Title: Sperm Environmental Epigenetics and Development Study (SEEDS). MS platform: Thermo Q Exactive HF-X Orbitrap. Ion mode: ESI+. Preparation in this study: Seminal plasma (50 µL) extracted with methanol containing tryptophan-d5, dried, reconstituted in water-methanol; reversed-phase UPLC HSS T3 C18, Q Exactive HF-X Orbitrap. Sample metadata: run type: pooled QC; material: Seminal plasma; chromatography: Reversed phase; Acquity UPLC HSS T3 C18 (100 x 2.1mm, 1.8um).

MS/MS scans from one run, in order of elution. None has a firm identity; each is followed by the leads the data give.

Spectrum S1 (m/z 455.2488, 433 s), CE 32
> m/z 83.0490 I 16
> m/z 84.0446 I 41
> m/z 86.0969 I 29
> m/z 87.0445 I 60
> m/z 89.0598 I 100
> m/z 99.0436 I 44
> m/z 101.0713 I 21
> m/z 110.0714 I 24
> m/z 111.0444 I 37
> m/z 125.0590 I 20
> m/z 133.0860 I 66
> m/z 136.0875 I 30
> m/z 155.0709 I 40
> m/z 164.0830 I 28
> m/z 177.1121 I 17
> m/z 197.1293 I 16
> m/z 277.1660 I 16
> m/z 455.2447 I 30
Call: Small ions: 155.0709 C8H11O3+, 133.0860 C6H13O3+, 111.0444 C6H7O2+, 110.0714 C5H8N3+, 101.0713 C4H9N2O+, 89.0598 C4H9O2+, 87.0445 C4H7O2+, 86.0969 C5H12N+, 84.0446 C4H6NO+, 83.0490 C5H7O+. The spectrum may be mixed.

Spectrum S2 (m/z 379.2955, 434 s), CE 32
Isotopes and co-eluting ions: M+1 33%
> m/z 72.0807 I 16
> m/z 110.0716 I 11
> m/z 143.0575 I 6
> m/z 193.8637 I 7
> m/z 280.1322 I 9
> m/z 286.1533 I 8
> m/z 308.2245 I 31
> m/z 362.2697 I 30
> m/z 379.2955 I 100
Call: Ion formula probably C22H39N2O3+.

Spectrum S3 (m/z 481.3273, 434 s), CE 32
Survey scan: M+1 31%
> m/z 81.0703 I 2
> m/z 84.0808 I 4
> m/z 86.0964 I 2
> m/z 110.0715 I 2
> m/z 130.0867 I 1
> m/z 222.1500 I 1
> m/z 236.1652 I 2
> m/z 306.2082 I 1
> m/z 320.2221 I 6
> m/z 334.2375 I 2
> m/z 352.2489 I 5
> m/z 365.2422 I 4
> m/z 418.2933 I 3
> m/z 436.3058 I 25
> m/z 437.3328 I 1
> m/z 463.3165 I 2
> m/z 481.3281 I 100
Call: Ion formula probably C26H45N2O6+.
Assigned peaks: 81.0703: C6H9+; 84.0808: C5H10N+; 86.0964: C5H12N+; 130.0867: C6H12NO2+; 222.1500: C13H20NO2+; 236.1652: C14H22NO2+; 320.2221: C19H30NO3+; 334.2375: C20H32NO3+; 352.2489: C20H34NO4+; 436.3058: C25H42NO5+; 463.3165: C26H43N2O5+; 481.3281: C26H45N2O6+ precursor

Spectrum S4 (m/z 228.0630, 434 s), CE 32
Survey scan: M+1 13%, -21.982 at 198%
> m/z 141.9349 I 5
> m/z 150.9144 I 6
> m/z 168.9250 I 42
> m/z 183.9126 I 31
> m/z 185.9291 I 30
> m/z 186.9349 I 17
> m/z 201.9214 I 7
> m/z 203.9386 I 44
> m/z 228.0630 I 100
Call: Reads as inorganic or metal-containing ion.

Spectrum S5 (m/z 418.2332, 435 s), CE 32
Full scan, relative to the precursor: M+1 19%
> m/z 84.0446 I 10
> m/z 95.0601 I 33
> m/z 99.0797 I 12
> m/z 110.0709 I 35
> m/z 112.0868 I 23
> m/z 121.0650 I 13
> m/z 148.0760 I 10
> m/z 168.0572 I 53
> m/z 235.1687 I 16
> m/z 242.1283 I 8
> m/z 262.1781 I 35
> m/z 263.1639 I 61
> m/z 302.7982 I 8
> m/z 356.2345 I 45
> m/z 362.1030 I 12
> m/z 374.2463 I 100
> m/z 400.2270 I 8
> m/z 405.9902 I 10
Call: Ion formula probably C22H32N3O5+.
Assigned peaks: 84.0446: C4H6NO+; 95.0601: C5H7N2+; 99.0797: C6H11O+; 110.0709: C5H8N3+; 112.0868: C5H10N3+; 121.0650: C8H9O+; 148.0760: C9H10NO+; 168.0572: C12H8O+•; 235.1687: C15H23O2+; 242.1283: C14H16N3O+; 263.1639: C16H23O3+; 356.2345: C21H30N3O2+

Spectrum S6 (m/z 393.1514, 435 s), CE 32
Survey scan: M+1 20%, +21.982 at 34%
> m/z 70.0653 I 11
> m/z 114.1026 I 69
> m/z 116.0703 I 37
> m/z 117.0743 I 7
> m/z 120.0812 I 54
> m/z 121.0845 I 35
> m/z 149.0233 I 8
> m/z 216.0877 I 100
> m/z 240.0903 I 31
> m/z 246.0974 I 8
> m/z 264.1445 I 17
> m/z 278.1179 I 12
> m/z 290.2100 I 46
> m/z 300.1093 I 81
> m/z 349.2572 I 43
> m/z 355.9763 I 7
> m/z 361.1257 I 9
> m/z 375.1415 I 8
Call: [M+H]+ of C16H20N6O6; best candidate, uncertain: COC(=O)NC(C(=O)OC)C(O)Cc1c(C)nc2n(C)c3nc[nH]c3c(=O)n12. This scan alone may not settle the call.
Chance of each structure for C16H20N6O6 [M+H]+: COC(=O)NC(C(=O)OC)C(O)Cc1c(C)nc2n(C)c3nc[nH]c3c(=O)n12 (61%); something else (39%)
Assigned peaks: 70.0653: C4H8N+; 114.1026: C5H12N3+; 116.0703: C5H10NO2+; 120.0812: C8H10N+; 149.0233: C8H5O3+; 240.0903: C14H12N2O2+•; 246.0974: C10H16NO6+; 300.1093: C14H14N5O3+; 361.1257: C15H17N6O5+; 375.1415: C16H19N6O5+

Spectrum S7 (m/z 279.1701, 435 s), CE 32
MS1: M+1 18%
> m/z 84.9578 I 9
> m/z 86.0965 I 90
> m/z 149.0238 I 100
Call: Ion formula probably C15H23N2O3+.
Chance of each structure for C15H22N2O3 [M+H]+: tolycaine, CCN(CC)CC(=O)Nc1c(C)cccc1C(=O)OC (34%); something else (66%)
Assigned peaks: 86.0965: C5H12N+; 149.0238: C8H5O3+

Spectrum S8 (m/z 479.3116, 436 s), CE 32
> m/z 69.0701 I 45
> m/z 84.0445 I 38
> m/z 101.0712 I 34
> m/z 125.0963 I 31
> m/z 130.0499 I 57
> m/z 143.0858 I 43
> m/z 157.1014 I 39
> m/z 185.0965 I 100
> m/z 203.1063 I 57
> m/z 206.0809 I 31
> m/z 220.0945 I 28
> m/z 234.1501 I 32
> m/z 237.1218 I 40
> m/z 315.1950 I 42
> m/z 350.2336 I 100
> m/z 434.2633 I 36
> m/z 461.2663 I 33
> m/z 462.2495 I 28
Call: Ion formula C26H43N2O6+; adduct and structure open. This scan alone may not settle the call. The spectrum may be mixed.
Assigned peaks: 69.0701: C5H9+; 84.0445: C4H6NO+; 101.0712: C4H9N2O+; 125.0963: C8H13O+; 130.0499: C5H8NO3+; 143.0858: C11H11+; 157.1014: C12H13+; 185.0965: C13H13O+; 203.1063: C13H15O2+; 206.0809: C11H12NO3+; 315.1950: C20H27O3+; 350.2336: C20H32NO4+

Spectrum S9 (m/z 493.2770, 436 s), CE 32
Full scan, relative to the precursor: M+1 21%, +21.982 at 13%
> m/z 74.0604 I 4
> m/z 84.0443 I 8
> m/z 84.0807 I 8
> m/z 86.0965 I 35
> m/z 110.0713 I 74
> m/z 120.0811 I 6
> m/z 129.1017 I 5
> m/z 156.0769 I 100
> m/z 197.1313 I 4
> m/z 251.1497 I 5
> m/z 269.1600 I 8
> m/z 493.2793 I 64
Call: Ion formula probably C23H37N6O6+.
Assigned peaks: 74.0604: C3H8NO+; 84.0443: C4H6NO+; 84.0807: C5H10N+; 86.0965: C5H12N+; 110.0713: C5H8N3+; 120.0811: C8H10N+; 129.1017: C6H13N2O+; 156.0769: C6H10N3O2+; 493.2793: C23H37N6O6+ precursor

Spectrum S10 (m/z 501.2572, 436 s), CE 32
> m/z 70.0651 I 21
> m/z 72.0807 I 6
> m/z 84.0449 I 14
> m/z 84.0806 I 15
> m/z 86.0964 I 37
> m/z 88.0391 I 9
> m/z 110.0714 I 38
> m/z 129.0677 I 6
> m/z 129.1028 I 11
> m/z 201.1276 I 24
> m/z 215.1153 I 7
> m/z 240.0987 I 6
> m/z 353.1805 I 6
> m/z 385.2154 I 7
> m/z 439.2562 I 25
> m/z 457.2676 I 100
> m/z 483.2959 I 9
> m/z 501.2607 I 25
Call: Ion formula probably C25H38N2NaO7+. This ion alone may not settle the call. The spectrum may be mixed.
Assigned peaks: 70.0651: C4H8N+; 72.0807: C4H10N+; 84.0449: C4H6NO+; 84.0806: C5H10N+; 86.0964: C5H12N+; 88.0391: C3H6NO2+; 129.1028: C6H13N2O+; 201.1276: C14H17O+; 215.1153: C11H16N2NaO+; 439.2562: C24H36N2NaO4+; 457.2676: C24H38N2NaO5+; 501.2607: C25H38N2NaO7+ precursor

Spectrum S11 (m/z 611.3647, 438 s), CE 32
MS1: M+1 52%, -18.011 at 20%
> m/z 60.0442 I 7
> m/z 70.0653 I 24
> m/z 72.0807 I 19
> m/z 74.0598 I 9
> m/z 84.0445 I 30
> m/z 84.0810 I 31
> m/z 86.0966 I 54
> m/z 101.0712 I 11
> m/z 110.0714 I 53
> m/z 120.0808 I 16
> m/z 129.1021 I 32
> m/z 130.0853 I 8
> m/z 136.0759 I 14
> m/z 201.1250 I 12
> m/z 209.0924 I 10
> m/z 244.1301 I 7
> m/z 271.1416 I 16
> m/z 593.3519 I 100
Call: Small ions: 136.0759 C8H10NO+, 129.1021 C6H13N2O+, 120.0808 C8H10N+, 110.0714 C5H8N3+, 101.0712 C4H9N2O+, 86.0966 C5H12N+, 84.0810 C5H10N+, 84.0445 C4H6NO+, 74.0598 C3H8NO+, 72.0807 C4H10N+, 70.0653 C4H8N+, 60.0442 C2H6NO+.

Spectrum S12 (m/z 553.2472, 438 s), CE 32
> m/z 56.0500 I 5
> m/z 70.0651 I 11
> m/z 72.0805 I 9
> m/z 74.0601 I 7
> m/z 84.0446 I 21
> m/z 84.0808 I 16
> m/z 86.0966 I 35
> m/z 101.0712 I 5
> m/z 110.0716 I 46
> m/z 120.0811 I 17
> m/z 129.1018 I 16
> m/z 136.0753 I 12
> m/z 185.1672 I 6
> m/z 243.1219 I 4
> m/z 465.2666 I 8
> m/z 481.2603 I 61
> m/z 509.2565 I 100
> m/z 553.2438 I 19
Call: Neutral losses: CO2 to 509.2565. Small ions: 120.0811 C8H10N+, 110.0716 C5H8N3+, 86.0966 C5H12N+, 84.0808 C5H10N+, 84.0446 C4H6NO+, 74.0601 C3H8NO+, 72.0805 C4H10N+, 70.0651 C4H8N+, 56.0500 C3H6N+. The spectrum may be mixed.

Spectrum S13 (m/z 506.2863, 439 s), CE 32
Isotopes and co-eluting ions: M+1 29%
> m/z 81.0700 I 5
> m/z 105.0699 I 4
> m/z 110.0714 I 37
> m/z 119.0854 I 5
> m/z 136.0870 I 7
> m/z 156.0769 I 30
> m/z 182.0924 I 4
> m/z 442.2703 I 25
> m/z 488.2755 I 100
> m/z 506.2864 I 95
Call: C26H40N3O7+; most likely C26H39N3O7 as [M+H]+. No structure assigned.
Assigned peaks: 81.0700: C6H9+; 105.0699: C8H9+; 110.0714: C5H8N3+; 119.0854: C9H11+; 136.0870: C7H10N3+; 156.0769: C6H10N3O2+; 182.0924: C8H12N3O2+; 442.2703: C25H36N3O4+; 488.2755: C26H38N3O6+; 506.2864: C26H40N3O7+ precursor

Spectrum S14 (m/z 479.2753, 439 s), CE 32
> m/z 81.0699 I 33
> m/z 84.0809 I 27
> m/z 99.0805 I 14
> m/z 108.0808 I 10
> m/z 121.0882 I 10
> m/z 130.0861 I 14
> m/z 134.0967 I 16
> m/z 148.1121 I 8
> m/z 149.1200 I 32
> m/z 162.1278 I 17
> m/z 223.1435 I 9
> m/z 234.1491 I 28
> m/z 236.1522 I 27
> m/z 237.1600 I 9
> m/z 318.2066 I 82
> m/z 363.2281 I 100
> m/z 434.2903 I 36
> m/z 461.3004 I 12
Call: Ion formula probably C25H39N2O7+. This scan alone may not settle the call. The spectrum may be mixed.
Assigned peaks: 81.0699: C6H9+; 84.0809: C5H10N+; 99.0805: C6H11O+; 108.0808: C7H10N+; 121.0882: C8H11N+•; 130.0861: C6H12NO2+; 134.0967: C9H12N+; 148.1121: C10H14N+; 149.1200: C10H15N+•; 162.1278: C11H16N+; 223.1435: C12H19N2O2+; 234.1491: C14H20NO2+; 236.1522: C13H20N2O2+•; 237.1600: C13H21N2O2+; 318.2066: C19H28NO3+; 363.2281: C20H31N2O4+

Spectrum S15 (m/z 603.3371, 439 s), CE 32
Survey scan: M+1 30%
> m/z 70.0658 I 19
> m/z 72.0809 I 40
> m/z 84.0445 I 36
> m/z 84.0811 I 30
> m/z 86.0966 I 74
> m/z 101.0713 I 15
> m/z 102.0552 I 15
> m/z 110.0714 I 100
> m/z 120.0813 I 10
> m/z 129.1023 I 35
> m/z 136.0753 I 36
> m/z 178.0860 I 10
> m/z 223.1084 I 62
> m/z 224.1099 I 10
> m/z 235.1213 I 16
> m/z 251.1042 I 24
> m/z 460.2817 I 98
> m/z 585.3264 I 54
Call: Neutral losses: H2O to 585.3264. Small ions: 129.1023 C6H13N2O+, 120.0813 C8H10N+, 110.0714 C5H8N3+, 102.0552 C4H8NO2+, 101.0713 C4H9N2O+, 86.0966 C5H12N+, 84.0811 C5H10N+, 84.0445 C4H6NO+, 72.0809 C4H10N+, 70.0658 C4H8N+. Tentative formulas, best first: C29H48N4NaO8+ (97% of fragment height).

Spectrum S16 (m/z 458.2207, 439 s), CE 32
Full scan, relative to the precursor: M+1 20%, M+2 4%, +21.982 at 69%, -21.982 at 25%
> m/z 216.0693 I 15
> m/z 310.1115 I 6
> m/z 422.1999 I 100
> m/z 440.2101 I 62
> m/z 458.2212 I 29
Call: Ion formula probably C22H36NO7S+.
Assigned peaks: 216.0693: C9H14NO3S+; 310.1115: C15H20NO4S+; 422.1999: C22H32NO5S+; 440.2101: C22H34NO6S+; 458.2212: C22H36NO7S+ precursor

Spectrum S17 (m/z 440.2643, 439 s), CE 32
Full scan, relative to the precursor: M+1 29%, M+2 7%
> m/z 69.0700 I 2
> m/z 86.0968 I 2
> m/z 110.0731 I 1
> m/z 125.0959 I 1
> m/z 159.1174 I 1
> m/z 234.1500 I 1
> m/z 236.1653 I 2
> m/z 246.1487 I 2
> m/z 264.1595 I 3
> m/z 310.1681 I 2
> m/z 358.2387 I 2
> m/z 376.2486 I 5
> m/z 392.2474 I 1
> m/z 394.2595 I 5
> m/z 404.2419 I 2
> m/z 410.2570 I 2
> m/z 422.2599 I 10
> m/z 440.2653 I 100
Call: Ion formula C23H38NO7+; adduct and structure open.
Assigned peaks: 69.0700: C5H9+; 86.0968: C5H12N+; 125.0959: C8H13O+; 159.1174: C12H15+; 234.1500: C14H20NO2+; 236.1653: C14H22NO2+; 246.1487: C15H20NO2+; 264.1595: C15H22NO3+; 358.2387: C22H32NO3+; 376.2486: C22H34NO4+; 394.2595: C22H36NO5+; 404.2419: C23H34NO5+; 440.2653: C23H38NO7+ precursor

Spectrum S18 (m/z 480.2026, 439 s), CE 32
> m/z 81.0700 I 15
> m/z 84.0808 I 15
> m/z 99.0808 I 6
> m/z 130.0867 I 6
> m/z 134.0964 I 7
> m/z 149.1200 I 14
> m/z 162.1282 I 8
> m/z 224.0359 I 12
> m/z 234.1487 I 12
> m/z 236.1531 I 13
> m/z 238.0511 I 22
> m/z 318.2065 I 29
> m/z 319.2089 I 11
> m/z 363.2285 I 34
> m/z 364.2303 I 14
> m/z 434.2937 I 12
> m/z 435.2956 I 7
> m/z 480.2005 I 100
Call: Small ions: 162.1282 C11H16N+, 134.0964 C9H12N+, 130.0867 C6H12NO2+, 99.0808 C6H11O+, 84.0808 C5H10N+, 81.0700 C6H9+. The spectrum may be mixed.

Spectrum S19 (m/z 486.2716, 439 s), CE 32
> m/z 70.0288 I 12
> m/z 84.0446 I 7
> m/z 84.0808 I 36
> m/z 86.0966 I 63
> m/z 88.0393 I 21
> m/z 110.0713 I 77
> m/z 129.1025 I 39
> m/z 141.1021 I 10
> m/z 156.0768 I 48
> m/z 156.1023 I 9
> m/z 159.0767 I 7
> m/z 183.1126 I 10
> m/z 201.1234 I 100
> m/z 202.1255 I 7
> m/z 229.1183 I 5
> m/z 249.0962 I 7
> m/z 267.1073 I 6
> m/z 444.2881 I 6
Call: Small ions: 159.0767 C6H11N2O3+, 156.1023 C8H14NO2+, 156.0768 C6H10N3O2+, 141.1021 C7H13N2O+, 129.1025 C6H13N2O+, 110.0713 C5H8N3+, 88.0393 C3H6NO2+, 86.0966 C5H12N+, 84.0808 C5H10N+, 84.0446 C4H6NO+, 70.0288 C3H4NO+. Tentative formulas, best first: C25H36N5O5+ (85% of fragment height). The spectrum may be mixed.

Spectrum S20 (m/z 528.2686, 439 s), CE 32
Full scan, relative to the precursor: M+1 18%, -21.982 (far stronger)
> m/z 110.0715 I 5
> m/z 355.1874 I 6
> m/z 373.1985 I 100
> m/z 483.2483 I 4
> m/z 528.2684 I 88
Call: Ion formula probably C26H39N3NaO7+.
Chance of each structure for C26H39N3O7 [M+Na]+: CCCCCC(O)C=CC1C(CC=CCCCC(=O)O)C(=O)CC1(O)n1cnc(CC(N)C(=O)O)c1 (28%); something else (72%)
Assigned peaks: 110.0715: C5H8N3+; 483.2483: C25H36N2NaO6+; 528.2684: C26H39N3NaO7+ precursor

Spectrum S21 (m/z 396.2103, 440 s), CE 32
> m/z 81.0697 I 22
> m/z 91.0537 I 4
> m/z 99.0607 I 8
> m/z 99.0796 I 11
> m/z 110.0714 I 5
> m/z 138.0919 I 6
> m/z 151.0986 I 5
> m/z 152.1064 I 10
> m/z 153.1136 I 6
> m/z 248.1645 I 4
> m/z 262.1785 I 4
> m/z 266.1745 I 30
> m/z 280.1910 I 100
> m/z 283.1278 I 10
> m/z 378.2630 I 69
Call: C17H31N3NaO6+; most likely C17H31N3O6 as [M+Na]+. No structure assigned. This scan alone may not settle the call. The spectrum may be mixed.
Assigned peaks: 81.0697: C6H9+; 91.0537: C7H7+; 110.0714: C5H8N3+; 138.0919: C8H12NO+; 152.1064: C9H14NO+; 248.1645: C15H22NO2+; 262.1785: C14H25NNaO2+; 266.1745: C15H24NO3+; 280.1910: C16H26NO3+

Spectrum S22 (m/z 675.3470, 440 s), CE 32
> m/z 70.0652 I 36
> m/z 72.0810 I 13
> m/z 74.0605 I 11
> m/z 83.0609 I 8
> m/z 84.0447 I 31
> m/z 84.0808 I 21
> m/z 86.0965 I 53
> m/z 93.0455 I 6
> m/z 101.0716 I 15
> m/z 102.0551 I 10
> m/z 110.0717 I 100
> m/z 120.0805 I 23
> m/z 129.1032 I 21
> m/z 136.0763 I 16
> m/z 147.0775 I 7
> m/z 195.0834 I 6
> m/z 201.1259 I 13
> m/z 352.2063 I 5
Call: Small ions: 136.0763 C8H10NO+, 120.0805 C8H10N+, 110.0717 C5H8N3+, 102.0551 C4H8NO2+, 101.0716 C4H9N2O+, 86.0965 C5H12N+, 84.0808 C5H10N+, 84.0447 C4H6NO+, 83.0609 C4H7N2+, 74.0605 C3H8NO+, 72.0810 C4H10N+, 70.0652 C4H8N+.

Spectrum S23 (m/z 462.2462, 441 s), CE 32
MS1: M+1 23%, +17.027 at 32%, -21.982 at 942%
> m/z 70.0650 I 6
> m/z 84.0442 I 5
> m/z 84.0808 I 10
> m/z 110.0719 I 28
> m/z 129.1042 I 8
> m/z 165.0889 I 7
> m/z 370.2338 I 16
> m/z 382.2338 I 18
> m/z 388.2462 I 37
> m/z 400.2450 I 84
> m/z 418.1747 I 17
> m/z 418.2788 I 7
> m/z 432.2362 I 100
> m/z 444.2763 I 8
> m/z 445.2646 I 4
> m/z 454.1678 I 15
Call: Ion formula probably C23H37NNaO7+. This ion alone may not settle the call.
Assigned peaks: 70.0650: C4H8N+; 84.0442: C4H6NO+; 84.0808: C5H10N+; 165.0889: C8H14NaO2+; 388.2462: C21H35NNaO4+; 400.2450: C22H35NNaO4+; 432.2362: C22H35NNaO6+

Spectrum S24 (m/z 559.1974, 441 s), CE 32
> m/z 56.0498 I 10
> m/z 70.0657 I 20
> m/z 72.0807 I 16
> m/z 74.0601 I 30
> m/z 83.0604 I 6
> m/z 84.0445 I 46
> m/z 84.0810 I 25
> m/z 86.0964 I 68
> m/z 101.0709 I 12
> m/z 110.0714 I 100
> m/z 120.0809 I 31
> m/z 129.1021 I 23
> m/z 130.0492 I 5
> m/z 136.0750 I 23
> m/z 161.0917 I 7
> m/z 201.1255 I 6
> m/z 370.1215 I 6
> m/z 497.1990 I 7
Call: Small ions: 161.0917 C6H13N2O3+, 129.1021 C6H13N2O+, 120.0809 C8H10N+, 110.0714 C5H8N3+, 101.0709 C4H9N2O+, 86.0964 C5H12N+, 84.0810 C5H10N+, 84.0445 C4H6NO+, 83.0604 C4H7N2+, 74.0601 C3H8NO+, 72.0807 C4H10N+, 70.0657 C4H8N+, 56.0498 C3H6N+. Tentative formulas, best first: C33H27N4O5+ (95% of fragment height). The spectrum may be mixed.

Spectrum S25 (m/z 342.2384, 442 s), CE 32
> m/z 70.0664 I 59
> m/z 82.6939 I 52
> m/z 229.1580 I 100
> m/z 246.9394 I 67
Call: Likely diprotin A, CCC(C)C(N)C(=O)N1CCCC1C(=O)NC(C(=O)O)C(C)CC or a close isomer (C17H31N3O4, [M+H]+).
